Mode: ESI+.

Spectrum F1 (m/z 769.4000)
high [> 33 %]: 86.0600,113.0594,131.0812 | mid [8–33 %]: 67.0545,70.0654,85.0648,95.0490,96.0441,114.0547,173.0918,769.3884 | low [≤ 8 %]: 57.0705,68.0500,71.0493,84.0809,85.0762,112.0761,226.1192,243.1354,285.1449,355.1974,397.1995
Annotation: Tentatively desferricoprogen, CC(=O)NC(CCCN(O)C(=O)C=C(C)CCO)C(=O)OCCC(C)=CC(=O)N(O)CCCC1NC(=O)C(CCCN(O)C(=O)C=C(C)CCO)NC1=O or a related isomer (C35H56N6O13, [M+H]+). Eluted at 3.2 min.
Possible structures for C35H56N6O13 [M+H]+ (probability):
  desferricoprogen, CC(=O)NC(CCCN(O)C(=O)C=C(C)CCO)C(=O)OCCC(C)=CC(=O)N(O)CCCC1NC(=O)C(CCCN(O)C(=O)C=C(C)CCO)NC1=O (54%)
  CC(=O)NC(CCN(O)C(=O)C=C(C)CCO)CC(=O)OCCC(C)=CC(=O)N(O)CCCC1NC(=O)C(CCCN(O)C(=O)C=C(C)CCO)NC1=O (7%)
  none of these (39%)

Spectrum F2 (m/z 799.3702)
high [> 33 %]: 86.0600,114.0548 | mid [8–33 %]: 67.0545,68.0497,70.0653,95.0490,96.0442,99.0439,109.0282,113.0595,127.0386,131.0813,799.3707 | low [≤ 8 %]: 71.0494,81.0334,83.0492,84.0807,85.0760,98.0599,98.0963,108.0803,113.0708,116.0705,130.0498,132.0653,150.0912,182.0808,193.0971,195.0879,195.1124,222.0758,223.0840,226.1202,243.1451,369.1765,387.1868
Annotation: Low-mass fragments fit 131.0813 C5H11N2O2+, 127.0386 C6H7O3+, 114.0548 C5H8NO2+, 113.0595 C6H9O2+, 109.0282 C6H5O2+, 95.0490 C6H7O+, 86.0600 C4H8NO+, 70.0653 C4H8N+. Formula: undetermined. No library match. Eluted at 3.2 min.

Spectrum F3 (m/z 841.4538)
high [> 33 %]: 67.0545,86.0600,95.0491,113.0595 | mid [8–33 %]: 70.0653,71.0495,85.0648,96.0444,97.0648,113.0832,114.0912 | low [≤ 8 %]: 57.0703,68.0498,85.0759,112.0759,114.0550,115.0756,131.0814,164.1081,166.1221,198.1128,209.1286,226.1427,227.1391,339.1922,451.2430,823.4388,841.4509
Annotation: Low-mass fragments fit 114.0912 C6H12NO+, 113.0595 C6H9O2+, 96.0444 C5H6NO+, 95.0491 C6H7O+, 86.0600 C4H8NO+, 85.0648 C5H9O+, 70.0653 C4H8N+, 67.0545 C5H7+. Formula: undetermined. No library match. Eluted at 3.1 min.

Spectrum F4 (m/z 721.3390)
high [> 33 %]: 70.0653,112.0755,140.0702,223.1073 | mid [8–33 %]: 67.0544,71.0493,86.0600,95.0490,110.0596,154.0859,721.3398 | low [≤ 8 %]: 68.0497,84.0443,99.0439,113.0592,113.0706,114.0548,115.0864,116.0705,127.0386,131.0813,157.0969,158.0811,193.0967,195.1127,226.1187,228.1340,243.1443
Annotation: Low-mass fragments fit 154.0859 C8H12NO2+, 140.0702 C7H10NO2+, 112.0755 C6H10NO+, 110.0596 C6H8NO+, 95.0490 C6H7O+, 86.0600 C4H8NO+, 71.0493 C4H7O+, 70.0653 C4H8N+. Formula: undetermined. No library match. Eluted at 3.2 min.

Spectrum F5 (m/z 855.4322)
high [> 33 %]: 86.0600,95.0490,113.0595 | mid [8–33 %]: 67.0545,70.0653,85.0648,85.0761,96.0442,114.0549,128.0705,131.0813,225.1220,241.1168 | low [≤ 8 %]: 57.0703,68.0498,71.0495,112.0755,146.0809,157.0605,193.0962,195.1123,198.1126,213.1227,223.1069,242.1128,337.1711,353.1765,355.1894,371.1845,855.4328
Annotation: Ion formula probably C39H63N6O15+. Eluted at 3.2 min.

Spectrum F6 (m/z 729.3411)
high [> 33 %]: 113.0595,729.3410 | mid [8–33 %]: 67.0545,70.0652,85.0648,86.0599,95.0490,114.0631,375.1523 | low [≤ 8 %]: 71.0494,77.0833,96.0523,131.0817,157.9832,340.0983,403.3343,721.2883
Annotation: Low-mass fragments fit 131.0817 C5H11N2O2+, 113.0595 C6H9O2+, 95.0490 C6H7O+, 86.0599 C4H8NO+, 85.0648 C5H9O+, 71.0494 C4H7O+, 70.0652 C4H8N+, 67.0545 C5H7+. Formula: undetermined. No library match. Eluted at 3.2 min.

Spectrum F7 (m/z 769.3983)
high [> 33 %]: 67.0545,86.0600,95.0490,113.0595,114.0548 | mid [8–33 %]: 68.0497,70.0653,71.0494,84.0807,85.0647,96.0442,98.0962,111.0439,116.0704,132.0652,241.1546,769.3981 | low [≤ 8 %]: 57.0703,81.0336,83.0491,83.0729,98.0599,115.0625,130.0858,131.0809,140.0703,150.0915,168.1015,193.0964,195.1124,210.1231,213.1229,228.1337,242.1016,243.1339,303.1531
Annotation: Ion formula probably C35H57N6O13+. A better scan would help confirm this. Eluted at 3.1 min.
Possible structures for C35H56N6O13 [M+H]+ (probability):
  desferricoprogen, CC(=O)NC(CCCN(O)C(=O)C=C(C)CCO)C(=O)OCCC(C)=CC(=O)N(O)CCCC1NC(=O)C(CCCN(O)C(=O)C=C(C)CCO)NC1=O (34%)
  CC(=O)NC(CCN(O)C(=O)C=C(C)CCO)CC(=O)OCCC(C)=CC(=O)N(O)CCCC1NC(=O)C(CCCN(O)C(=O)C=C(C)CCO)NC1=O (4%)
  none of these (62%)

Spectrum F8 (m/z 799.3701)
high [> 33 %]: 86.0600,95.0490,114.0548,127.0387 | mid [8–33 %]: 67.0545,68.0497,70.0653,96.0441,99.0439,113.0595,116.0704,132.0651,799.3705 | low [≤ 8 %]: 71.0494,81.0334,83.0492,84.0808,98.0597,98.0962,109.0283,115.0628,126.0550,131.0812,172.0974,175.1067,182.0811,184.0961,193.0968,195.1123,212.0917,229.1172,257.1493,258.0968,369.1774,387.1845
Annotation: Low-mass fragments fit 127.0387 C6H7O3+, 116.0704 C5H10NO2+, 114.0548 C5H8NO2+, 113.0595 C6H9O2+, 99.0439 C5H7O2+, 95.0490 C6H7O+, 86.0600 C4H8NO+, 67.0545 C5H7+. Formula: undetermined. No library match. Eluted at 3.1 min.

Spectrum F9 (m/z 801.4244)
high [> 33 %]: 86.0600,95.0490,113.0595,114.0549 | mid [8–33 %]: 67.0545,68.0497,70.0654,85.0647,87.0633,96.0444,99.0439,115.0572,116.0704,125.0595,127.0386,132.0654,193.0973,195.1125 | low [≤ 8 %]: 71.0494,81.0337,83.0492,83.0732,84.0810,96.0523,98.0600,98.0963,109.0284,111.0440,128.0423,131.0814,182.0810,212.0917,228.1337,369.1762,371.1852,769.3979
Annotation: Low-mass fragments fit 127.0386 C6H7O3+, 125.0595 C7H9O2+, 114.0549 C5H8NO2+, 113.0595 C6H9O2+, 95.0490 C6H7O+, 86.0600 C4H8NO+, 70.0654 C4H8N+, 67.0545 C5H7+. Formula: undetermined. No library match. Eluted at 3.1 min.

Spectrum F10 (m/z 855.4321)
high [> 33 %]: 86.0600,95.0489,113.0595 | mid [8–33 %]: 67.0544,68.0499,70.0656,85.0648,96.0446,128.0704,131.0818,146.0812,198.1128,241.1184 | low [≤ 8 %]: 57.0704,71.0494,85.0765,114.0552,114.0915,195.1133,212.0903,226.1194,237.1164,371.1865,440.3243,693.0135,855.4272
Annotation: Ion formula probably C39H63N6O15+. Eluted at 3.0 min.

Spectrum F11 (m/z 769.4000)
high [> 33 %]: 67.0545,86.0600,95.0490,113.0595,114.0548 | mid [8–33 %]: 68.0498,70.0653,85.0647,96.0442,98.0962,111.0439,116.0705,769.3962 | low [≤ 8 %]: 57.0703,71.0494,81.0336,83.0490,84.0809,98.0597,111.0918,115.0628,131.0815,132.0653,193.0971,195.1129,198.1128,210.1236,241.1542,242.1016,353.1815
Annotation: Low-mass fragments fit 114.0548 C5H8NO2+, 113.0595 C6H9O2+, 111.0439 C6H7O2+, 95.0490 C6H7O+, 86.0600 C4H8NO+, 85.0647 C5H9O+, 70.0653 C4H8N+, 67.0545 C5H7+. Formula: undetermined. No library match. Eluted at 3.1 min.

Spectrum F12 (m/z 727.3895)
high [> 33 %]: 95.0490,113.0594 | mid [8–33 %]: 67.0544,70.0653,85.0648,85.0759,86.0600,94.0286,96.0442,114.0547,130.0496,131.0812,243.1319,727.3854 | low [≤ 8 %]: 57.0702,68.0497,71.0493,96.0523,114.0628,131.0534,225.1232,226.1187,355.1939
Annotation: Tentatively desferricoprogen B, CC(=CC(=O)N(O)CCCC(N)C(=O)OCCC(C)=CC(=O)N(O)CCCC1N=C(O)C(CCCN(O)C(=O)C=C(C)CCO)N=C1O)CCO or a related isomer (C33H54N6O12, [M+H]+). Eluted at 3.2 min.
Possible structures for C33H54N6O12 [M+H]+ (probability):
  desferricoprogen B, CC(=CC(=O)N(O)CCCC(N)C(=O)OCCC(C)=CC(=O)N(O)CCCC1N=C(O)C(CCCN(O)C(=O)C=C(C)CCO)N=C1O)CCO (32%)
  CC1=CC(=O)N(O)CCCC(N)C(=O)OCCC(C)=CC(=O)N(O)CCCC(N)C(=O)OCCC(C)=CC(=O)N(O)CCCC(N)C(=O)OCC1 (12%)
  none of these (56%)

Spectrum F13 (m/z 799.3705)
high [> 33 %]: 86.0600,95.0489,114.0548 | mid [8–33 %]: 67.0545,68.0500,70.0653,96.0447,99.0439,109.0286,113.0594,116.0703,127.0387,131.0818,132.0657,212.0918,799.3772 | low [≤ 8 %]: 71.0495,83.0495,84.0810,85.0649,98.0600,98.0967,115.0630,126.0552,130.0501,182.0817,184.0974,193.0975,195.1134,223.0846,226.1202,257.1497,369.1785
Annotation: Low-mass fragments fit 127.0387 C6H7O3+, 116.0703 C5H10NO2+, 114.0548 C5H8NO2+, 113.0594 C6H9O2+, 99.0439 C5H7O2+, 95.0489 C6H7O+, 86.0600 C4H8NO+, 70.0653 C4H8N+. Formula: undetermined. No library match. Eluted at 3.1 min.

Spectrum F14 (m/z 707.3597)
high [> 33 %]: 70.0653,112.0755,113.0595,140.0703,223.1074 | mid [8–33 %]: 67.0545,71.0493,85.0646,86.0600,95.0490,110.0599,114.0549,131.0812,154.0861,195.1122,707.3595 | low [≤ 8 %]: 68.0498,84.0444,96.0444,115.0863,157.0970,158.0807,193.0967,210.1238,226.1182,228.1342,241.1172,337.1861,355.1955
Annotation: Low-mass fragments fit 154.0861 C8H12NO2+, 140.0703 C7H10NO2+, 113.0595 C6H9O2+, 112.0755 C6H10NO+, 110.0599 C6H8NO+, 95.0490 C6H7O+, 70.0653 C4H8N+, 67.0545 C5H7+. Tentative formulas, best first: C32H55N2O15+ (score 0.09, explains 100%). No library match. Eluted at 3.2 min.

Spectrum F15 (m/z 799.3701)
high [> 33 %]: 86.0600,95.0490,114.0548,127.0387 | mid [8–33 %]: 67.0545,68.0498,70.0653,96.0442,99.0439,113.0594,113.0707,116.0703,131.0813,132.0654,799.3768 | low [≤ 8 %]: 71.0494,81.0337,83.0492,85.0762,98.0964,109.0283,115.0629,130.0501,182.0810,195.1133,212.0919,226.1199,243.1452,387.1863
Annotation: Low-mass fragments fit 131.0813 C5H11N2O2+, 127.0387 C6H7O3+, 114.0548 C5H8NO2+, 113.0594 C6H9O2+, 99.0439 C5H7O2+, 95.0490 C6H7O+, 86.0600 C4H8NO+, 70.0653 C4H8N+. Formula: undetermined. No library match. Eluted at 3.0 min.

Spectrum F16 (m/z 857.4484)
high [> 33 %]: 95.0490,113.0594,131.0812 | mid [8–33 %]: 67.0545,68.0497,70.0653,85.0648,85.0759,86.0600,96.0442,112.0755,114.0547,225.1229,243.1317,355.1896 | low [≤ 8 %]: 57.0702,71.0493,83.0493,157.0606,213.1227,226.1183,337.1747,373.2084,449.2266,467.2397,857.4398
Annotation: Low-mass fragments fit 131.0812 C5H11N2O2+, 114.0547 C5H8NO2+, 113.0594 C6H9O2+, 96.0442 C5H6NO+, 95.0490 C6H7O+, 86.0600 C4H8NO+, 85.0648 C5H9O+, 67.0545 C5H7+. Formula: undetermined. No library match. Eluted at 3.2 min.

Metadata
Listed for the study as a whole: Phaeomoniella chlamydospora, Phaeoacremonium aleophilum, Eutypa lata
MS platform: Q Exactive
Study design: Non-targeted metabolomics of extracts from cultures of grapevine trunk disease fungi, aimed at detecting siderophores. Runs include culture extracts, blanks and pooled QC samples.
Material: fungal culture extract
Dataset: Fungal Siderophores
